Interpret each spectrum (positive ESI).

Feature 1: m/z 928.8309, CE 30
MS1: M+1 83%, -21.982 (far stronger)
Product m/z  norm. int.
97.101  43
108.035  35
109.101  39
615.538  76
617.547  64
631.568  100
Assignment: The ion is C59H110NO6+. Eluted at 21.4 min.

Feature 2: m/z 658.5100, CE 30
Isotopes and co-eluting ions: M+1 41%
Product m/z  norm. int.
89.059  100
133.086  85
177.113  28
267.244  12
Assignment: Ion C33H72NO11+, likely [M+NH4]+ of C33H68O11; structure open. Likely class: Organooxygen compounds. Confidence 0.84. Eluted at 21.4 min.
Assigned peaks: m/z 89.059 C4H9O2+; m/z 133.086 C6H13O3+; m/z 177.113 C8H17O4+
Candidates for C33H68O11 [M+NH4]+, with the chance of each: C13-Alcohol-10-ethoxylate, CCCCCCCCCCCCCOCCOCCOCCOCCOCCOCCOCCOCCOCCOCCO: 22%; not listed: 78%

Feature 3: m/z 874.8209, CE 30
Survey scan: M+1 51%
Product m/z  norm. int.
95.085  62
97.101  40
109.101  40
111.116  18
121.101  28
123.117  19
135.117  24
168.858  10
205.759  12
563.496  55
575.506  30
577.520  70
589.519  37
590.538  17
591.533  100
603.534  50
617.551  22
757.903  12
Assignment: Ion C56H108NO5+, likely [M+NH4]+ of C56H104O5; structure open. Confidence 0.79. Eluted at 21.4 min.
Assigned peaks: m/z 95.085 C7H11+; m/z 97.101 C7H13+; m/z 109.101 C8H13+; m/z 111.116 C8H15+; m/z 121.101 C9H13+; m/z 123.117 C9H15+; m/z 135.117 C10H15+; m/z 589.519 C38H69O4+; m/z 591.533 C38H71O4+; m/z 603.534 C39H71O4+; m/z 617.551 C40H73O4+

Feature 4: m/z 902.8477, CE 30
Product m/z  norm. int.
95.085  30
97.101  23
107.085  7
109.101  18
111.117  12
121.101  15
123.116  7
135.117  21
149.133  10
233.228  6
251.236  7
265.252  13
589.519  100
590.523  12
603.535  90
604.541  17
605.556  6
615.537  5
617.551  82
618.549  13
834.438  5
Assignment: Fragments with one fitting formula: 149.133 C11H17+, 135.117 C10H15+, 123.116 C9H15+, 111.117 C8H15+, 107.085 C8H11+, 97.101 C7H13+, 95.085 C7H11+. The spectrum may be mixed. Eluted at 21.4 min.

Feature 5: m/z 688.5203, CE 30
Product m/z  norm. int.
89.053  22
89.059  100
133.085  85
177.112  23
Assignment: Tentatively CCCCCCCCCCCCOCCOCCOCCOCCOCCOCCOCCOCCOCCOCCOCCO or a related isomer (C34H70O12, [M+NH4]+). Likely class: Organooxygen compounds. Confidence 0.69. Eluted at 21.4 min.
Assigned peaks: m/z 89.059 C4H9O2+; m/z 133.085 C6H13O3+; m/z 177.112 C8H17O4+
Candidates for C34H70O12 [M+NH4]+, with the chance of each: CCCCCCCCCCCCOCCOCCOCCOCCOCCOCCOCCOCCOCCOCCOCCO: 69%; not listed: 31%

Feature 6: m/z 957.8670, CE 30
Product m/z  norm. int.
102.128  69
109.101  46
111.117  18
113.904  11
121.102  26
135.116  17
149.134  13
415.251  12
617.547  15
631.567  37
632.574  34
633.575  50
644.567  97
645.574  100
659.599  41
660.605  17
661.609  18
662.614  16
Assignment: The ion is C61H114NO6+. The selected precursor is its M+1 isotope peak. Eluted at 21.4 min.

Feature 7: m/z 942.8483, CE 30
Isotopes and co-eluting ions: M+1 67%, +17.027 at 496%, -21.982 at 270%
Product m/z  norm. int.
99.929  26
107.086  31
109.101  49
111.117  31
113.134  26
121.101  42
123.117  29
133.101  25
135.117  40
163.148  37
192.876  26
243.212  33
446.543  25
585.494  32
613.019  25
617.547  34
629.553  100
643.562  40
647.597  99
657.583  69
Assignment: The ion is C60H112NO6+. Likely class: Glycerolipids. Confidence 0.99. Eluted at 21.4 min.
Assigned peaks: m/z 107.086 C8H11+; m/z 109.101 C8H13+; m/z 111.117 C8H15+; m/z 121.101 C9H13+; m/z 123.117 C9H15+; m/z 133.101 C10H13+; m/z 135.117 C10H15+; m/z 163.148 C12H19+; m/z 617.547 C40H73O4+; m/z 647.597 C42H79O4+

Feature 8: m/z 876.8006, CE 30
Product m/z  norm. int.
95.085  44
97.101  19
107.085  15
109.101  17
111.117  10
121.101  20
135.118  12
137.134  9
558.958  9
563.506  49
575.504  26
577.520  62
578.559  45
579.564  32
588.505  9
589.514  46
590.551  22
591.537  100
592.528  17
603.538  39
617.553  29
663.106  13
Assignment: The ion is C55H106NO6+. This scan alone may not settle the call. The spectrum may be mixed. Eluted at 21.4 min.

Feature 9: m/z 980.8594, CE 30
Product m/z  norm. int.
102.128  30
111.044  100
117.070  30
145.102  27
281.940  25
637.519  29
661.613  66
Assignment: Tentative composition C61H115NNaO6+. Another ion of the same compound would help confirm this. Confidence 0.81. The spectrum may be mixed. Eluted at 21.4 min.
Assigned peaks: m/z 102.128 C6H16N+; m/z 111.044 C6H7O2+; m/z 117.070 C9H9+; m/z 661.613 C43H81O4+

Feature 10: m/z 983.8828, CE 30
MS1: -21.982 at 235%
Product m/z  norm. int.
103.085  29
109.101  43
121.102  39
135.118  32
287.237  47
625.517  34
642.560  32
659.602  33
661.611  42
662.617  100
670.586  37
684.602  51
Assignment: The ion is C63H116NO6+. The selected precursor is its M+1 isotope peak. Eluted at 21.4 min.

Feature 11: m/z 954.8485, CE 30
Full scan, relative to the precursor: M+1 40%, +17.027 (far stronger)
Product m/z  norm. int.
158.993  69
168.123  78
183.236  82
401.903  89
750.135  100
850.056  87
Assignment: Tentative composition C61H112NO6+. Much of the strong signal is not assigned to this ion. Eluted at 21.4 min.

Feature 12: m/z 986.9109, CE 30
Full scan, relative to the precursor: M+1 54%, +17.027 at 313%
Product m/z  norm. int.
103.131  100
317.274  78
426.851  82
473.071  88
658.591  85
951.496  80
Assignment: Tentative composition C63H120NO6+. Eluted at 21.4 min.

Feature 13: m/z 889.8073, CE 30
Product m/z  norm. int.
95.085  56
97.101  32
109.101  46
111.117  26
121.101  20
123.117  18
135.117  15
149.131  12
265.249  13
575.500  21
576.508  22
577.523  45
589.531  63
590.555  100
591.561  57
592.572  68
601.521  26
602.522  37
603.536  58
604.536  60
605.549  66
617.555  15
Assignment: Tentative composition C56H106NO6+. The selected precursor is its M+1 isotope peak. The spectrum may be mixed. Eluted at 21.4 min.

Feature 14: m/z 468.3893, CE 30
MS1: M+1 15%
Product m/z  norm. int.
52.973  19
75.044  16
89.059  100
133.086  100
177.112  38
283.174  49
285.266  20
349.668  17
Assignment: Ion C24H54NO7+, likely [M+NH4]+ of C24H50O7; structure open. Likely class: Organooxygen compounds. Confidence 0.87. Eluted at 21.4 min.
Assigned peaks: m/z 75.044 C3H7O2+; m/z 283.174 C12H27O7+
Candidates for C24H50O7 [M+NH4]+, with the chance of each: Hexaethylene glycol monododecyl ether, CCCCCCCCCCCCOCCOCCOCCOCCOCCOCCO: 15%; CCCCCCCCCCC(C)OCCOCCOCCOCCOCCOCCO (in silico): 5%; CCCCCCCC(CCCC)OCCOCCOCCOCCOCCOCCO: 4%; not listed: 76%

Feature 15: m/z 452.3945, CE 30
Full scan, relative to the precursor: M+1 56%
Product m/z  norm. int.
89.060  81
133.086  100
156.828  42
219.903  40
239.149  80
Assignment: Ion C24H54NO6+, likely [M+NH4]+ of C24H50O6; structure open. Confidence 0.72. Eluted at 21.4 min.
Assigned peaks: m/z 239.149 C10H23O6+
Candidates for C24H50O6 [M+NH4]+, with the chance of each: CCCCCCCCCCCCCCOCCOCCOCCOCCOCCO: 26%; not listed: 74%

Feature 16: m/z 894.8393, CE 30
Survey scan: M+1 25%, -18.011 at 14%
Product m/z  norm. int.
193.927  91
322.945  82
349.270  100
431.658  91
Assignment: The ion is C56H110NO6+. The selected precursor is its M+2 isotope peak. Eluted at 21.4 min.

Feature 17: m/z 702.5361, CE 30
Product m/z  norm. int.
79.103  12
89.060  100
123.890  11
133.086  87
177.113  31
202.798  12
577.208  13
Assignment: Tentative composition C35H76NO12+. This scan alone may not settle the call. Confidence 0.70. Eluted at 21.4 min.
Assigned peaks: m/z 89.060 C4H9O2+; m/z 133.086 C6H13O3+

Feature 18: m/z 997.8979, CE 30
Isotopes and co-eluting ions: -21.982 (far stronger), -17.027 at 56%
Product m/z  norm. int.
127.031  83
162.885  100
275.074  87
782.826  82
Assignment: Tentative composition C64H118NO6+. The selected precursor is its M+1 isotope peak. Eluted at 21.4 min.

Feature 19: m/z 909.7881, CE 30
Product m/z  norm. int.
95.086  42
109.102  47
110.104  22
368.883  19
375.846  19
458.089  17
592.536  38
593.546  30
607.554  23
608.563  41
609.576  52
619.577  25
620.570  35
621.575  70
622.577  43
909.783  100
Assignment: Tentative composition C57H106NaO6+. This scan alone may not settle the call. The spectrum may be mixed. Eluted at 21.4 min.

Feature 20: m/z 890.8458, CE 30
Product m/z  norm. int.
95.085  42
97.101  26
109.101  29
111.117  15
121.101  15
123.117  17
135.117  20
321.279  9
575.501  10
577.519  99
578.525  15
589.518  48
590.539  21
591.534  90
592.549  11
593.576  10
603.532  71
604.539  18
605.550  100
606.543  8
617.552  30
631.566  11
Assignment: Fragments with one fitting formula: 135.117 C10H15+, 123.117 C9H15+, 121.101 C9H13+, 111.117 C8H15+, 109.101 C8H13+, 97.101 C7H13+, 95.085 C7H11+. The spectrum may be mixed. Eluted at 21.4 min.

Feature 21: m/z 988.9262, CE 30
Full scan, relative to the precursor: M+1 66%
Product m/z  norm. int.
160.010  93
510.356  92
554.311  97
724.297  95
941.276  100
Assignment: Tentative composition C63H122NO6+. Much of the strong signal is not assigned to this ion. Eluted at 21.5 min.

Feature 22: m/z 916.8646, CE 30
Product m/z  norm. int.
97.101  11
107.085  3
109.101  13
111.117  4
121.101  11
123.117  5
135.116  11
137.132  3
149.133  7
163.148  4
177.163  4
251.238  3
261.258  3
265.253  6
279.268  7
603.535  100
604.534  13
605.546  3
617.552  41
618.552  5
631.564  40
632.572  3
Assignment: Ion C59H114NO5+, likely [M+NH4]+ of C59H110O5; structure open. Confidence 0.72. The spectrum may be mixed. Eluted at 21.5 min.
Assigned peaks: m/z 97.101 C7H13+; m/z 109.101 C8H13+; m/z 121.101 C9H13+; m/z 123.117 C9H15+; m/z 135.116 C10H15+; m/z 149.133 C11H17+; m/z 279.268 C19H35O+; m/z 603.535 C39H71O4+; m/z 631.564 C41H75O4+

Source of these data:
Mass spectrometer: Thermo Orbitrap ID-X Tribrid
This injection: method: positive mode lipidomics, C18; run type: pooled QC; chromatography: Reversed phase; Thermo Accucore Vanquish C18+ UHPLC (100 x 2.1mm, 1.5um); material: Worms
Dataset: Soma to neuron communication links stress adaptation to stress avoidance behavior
